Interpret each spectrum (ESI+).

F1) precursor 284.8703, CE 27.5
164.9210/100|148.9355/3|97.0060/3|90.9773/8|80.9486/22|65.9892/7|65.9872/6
Reads as inorganic or metal-containing ion. (p = 0.80) The spectrum may be mixed. RT 26 s.

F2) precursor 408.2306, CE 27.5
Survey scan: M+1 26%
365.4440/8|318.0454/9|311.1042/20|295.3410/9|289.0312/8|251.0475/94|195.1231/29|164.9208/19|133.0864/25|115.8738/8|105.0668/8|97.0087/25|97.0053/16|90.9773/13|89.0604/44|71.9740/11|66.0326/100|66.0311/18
Small ions: 133.0864 C6H13O3+, 89.0604 C4H9O2+. Possible markers: 133.0864 (polyethylene glycol unit), 89.0604 (polyethylene glycol unit). RT 27 s.

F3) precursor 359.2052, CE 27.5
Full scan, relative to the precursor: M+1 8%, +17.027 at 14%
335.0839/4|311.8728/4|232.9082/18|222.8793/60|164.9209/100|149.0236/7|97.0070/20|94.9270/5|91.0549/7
Tentative composition C21H28NO4+. The selected precursor is its M+1 isotope peak. RT 27 s.

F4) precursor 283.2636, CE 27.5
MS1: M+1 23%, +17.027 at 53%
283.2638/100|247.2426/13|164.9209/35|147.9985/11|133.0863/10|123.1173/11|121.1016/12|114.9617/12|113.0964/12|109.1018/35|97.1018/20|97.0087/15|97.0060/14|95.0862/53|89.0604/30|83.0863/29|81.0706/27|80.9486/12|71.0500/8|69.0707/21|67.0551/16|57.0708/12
Ion C18H35O2+, likely [M+H]+ of C18H34O2; structure open. This scan alone may not settle the call. (p = 0.85). RT 27 s.
Peak formulas, by exact mass: 57.0708: C4H9+; 67.0551: C5H7+; 69.0707: C5H9+; 71.0500: C4H7O+; 81.0706: C6H9+; 83.0863: C6H11+; 95.0862: C7H11+; 97.1018: C7H13+; 109.1018: C8H13+; 113.0964: C7H13O+; 121.1016: C9H13+; 123.1173: C9H15+; 247.2426: C18H31+ (loss of 2 H2O); 283.2638: C18H35O2+ (precursor)

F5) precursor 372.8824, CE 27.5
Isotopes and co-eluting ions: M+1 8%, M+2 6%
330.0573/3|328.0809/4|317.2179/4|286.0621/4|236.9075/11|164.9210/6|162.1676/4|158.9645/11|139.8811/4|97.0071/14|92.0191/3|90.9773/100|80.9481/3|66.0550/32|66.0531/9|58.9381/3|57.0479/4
Reads as inorganic or metal-containing ion. (p = 0.80). RT 27 s.

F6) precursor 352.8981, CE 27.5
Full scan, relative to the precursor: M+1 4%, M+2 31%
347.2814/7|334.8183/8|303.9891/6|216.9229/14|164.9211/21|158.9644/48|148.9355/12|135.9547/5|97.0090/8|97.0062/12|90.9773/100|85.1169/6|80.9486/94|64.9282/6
Reads as inorganic or metal-containing ion. (p = 0.80). RT 28 s.

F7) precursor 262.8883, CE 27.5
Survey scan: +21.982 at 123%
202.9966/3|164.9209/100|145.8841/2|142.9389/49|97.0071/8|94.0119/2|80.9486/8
Reads as inorganic or metal-containing ion. (p = 0.80). RT 28 s.

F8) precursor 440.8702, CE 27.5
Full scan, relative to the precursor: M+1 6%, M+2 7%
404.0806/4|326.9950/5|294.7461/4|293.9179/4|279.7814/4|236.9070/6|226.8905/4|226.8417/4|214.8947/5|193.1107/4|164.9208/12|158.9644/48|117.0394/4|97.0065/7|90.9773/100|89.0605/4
Reads as inorganic or metal-containing ion. (p = 0.80). RT 28 s.

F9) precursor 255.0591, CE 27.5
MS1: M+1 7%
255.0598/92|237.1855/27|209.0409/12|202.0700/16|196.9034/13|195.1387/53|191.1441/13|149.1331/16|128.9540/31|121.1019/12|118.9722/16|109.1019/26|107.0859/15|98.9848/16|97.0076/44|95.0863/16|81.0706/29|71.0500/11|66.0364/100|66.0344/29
Small ions: 66.0344 C4H4N+. RT 28 s.

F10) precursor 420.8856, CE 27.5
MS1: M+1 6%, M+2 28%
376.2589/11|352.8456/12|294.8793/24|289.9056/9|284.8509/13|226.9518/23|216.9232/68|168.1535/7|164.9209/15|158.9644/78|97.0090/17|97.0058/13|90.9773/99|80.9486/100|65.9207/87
Reads as inorganic or metal-containing ion. (p = 0.80). RT 29 s.

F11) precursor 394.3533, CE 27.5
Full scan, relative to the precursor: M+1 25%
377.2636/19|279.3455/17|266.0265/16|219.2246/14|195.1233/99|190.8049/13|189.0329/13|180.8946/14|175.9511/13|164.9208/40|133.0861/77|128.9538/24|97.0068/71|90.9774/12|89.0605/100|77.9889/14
Tentative composition C21H48NO5+. RT 29 s.

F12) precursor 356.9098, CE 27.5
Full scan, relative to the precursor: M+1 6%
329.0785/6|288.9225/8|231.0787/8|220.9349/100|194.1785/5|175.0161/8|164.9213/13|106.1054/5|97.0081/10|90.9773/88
Reads as inorganic or metal-containing ion. This scan alone may not settle the call. (p = 0.78). RT 29 s.

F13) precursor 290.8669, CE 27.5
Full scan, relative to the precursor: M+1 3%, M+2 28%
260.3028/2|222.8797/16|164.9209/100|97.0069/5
Reads as inorganic or metal-containing ion. (p = 0.80). RT 29 s.

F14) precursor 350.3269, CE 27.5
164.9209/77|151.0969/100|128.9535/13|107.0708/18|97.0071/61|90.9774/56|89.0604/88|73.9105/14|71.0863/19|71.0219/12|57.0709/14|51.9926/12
Composition C19H44NO4+; not identified further. This scan alone may not settle the call. Some main peaks are unassigned, so the spectrum may be mixed. The spectrum may be mixed. RT 30 s.

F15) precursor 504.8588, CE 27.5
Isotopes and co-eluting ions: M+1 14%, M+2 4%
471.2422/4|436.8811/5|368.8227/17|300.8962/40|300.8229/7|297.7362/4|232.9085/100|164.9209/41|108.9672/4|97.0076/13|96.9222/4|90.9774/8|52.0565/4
Reads as inorganic or metal-containing ion. (p = 0.80). RT 31 s.

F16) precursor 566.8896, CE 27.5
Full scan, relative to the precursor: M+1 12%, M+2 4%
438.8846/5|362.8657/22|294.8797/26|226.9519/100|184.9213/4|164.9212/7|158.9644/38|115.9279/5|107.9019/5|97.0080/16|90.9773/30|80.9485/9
Reads as inorganic or metal-containing ion. (p = 0.80). RT 32 s.

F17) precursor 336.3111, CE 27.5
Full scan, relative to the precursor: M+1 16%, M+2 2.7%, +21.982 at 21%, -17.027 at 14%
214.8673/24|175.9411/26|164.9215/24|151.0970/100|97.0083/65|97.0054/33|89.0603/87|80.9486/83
Tentatively Triethylene Glycol Monododecyl Ether, CCCCCCCCCCCCOCCOCCOCCO or a related isomer (C18H38O4, [M+NH4]+). Some main peaks are unassigned, so the spectrum may be mixed. RT 32 s.

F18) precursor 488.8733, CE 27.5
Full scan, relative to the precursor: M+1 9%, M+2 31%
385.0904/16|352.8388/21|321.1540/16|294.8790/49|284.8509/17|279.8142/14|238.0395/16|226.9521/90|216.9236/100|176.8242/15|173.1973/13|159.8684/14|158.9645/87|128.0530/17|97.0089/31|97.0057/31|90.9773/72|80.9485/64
Reads as inorganic or metal-containing ion. (p = 0.80). RT 32 s.

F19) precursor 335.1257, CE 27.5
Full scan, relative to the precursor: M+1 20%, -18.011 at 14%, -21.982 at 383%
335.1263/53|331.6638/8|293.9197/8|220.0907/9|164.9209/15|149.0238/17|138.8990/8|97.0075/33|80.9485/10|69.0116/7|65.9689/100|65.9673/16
Composition C19H20NaO4+; not identified further. This ion alone may not settle the call. Some main peaks are unassigned, so the spectrum may be mixed. RT 32 s.

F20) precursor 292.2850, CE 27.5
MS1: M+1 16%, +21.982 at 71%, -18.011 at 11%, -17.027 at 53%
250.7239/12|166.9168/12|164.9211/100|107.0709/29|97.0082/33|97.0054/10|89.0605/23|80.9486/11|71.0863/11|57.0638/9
Tentative composition C16H38NO3+. Some main peaks are unassigned, so the spectrum may be mixed. RT 32 s.

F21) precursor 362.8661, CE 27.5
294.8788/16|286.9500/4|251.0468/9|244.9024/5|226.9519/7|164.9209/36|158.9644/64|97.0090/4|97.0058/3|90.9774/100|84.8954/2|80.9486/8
Reads as inorganic or metal-containing ion. (p = 0.80) The spectrum may be mixed. RT 33 s.

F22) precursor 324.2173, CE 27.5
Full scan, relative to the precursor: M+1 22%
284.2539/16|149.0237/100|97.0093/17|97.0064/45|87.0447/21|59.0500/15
Ion C18H30NO4+, likely [M+NH4]+ of C18H26O4; structure open. Class: Benzene and substituted derivatives. (p = 0.82). RT 33 s.
Ranked candidates for C18H26O4 [M+NH4]+: 2-O-heptyl 1-O-propyl benzene-1,2-dicarboxylate, CCCCCCCOC(=O)c1ccccc1C(=O)OCCC: 11%; 2-O-heptan-2-yl 1-O-propyl benzene-1,2-dicarboxylate, CCCCCC(C)OC(=O)c1ccccc1C(=O)OCCC: 6%; CCCOC(=O)c1ccccc1C(=O)OC(C(C)C)C(C)C: 4%; 2-O-heptan-3-yl 1-O-propyl benzene-1,2-dicarboxylate, CCCCC(CC)OC(=O)c1ccccc1C(=O)OCCC: 4%; CCCOC(=O)c1ccccc1C(=O)OC(C)CCC(C)C: 3%; none of these: 72%
Peak formulas, by exact mass: 59.0500: C3H7O+; 87.0447: C4H7O2+; 149.0237: C8H5O3+

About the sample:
Species: Homo sapiens
Mass spectrometer: Thermo Q Exactive Orbitrap
Strain: TERT-hWA
Treatment: adipogenic differentiation cocktail
Material: Adipocyte spheroids
Method: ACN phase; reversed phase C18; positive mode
Time: day 19
Extract: ACN phase
Title: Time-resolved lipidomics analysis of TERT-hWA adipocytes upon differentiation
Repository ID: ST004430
